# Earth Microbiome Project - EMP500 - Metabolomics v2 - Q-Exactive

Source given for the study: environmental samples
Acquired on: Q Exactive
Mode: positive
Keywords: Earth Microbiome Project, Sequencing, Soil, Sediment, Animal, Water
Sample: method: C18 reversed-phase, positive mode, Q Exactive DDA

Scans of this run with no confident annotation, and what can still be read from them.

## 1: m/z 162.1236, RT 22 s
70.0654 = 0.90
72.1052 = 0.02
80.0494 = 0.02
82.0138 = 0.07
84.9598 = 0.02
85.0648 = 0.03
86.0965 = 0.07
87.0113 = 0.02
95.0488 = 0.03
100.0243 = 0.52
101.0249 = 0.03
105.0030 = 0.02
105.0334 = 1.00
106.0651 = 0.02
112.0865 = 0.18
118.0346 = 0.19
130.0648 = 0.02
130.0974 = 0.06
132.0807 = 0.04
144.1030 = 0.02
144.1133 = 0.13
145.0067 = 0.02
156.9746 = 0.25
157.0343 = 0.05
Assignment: The ion is C6H16N3O2+. Another ion of the same compound would help confirm this. Much of the strong signal is not assigned to this ion.

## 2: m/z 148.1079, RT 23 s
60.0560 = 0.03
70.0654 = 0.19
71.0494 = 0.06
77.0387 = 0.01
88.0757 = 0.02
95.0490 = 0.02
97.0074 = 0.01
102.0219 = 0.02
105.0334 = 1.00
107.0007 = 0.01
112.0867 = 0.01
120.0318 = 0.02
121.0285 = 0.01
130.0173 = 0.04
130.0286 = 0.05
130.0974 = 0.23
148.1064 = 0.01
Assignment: C5H14N3O2+; most likely C5H13N3O2 as [M+H]+. No structure assigned. Much of the strong signal is not assigned to this ion.

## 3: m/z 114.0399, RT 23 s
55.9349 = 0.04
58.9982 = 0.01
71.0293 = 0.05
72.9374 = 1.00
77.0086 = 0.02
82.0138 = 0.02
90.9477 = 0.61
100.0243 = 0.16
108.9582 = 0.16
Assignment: Probably not a sample metabolite as such: magnesium adduct ion, MgC3H8NO2+.
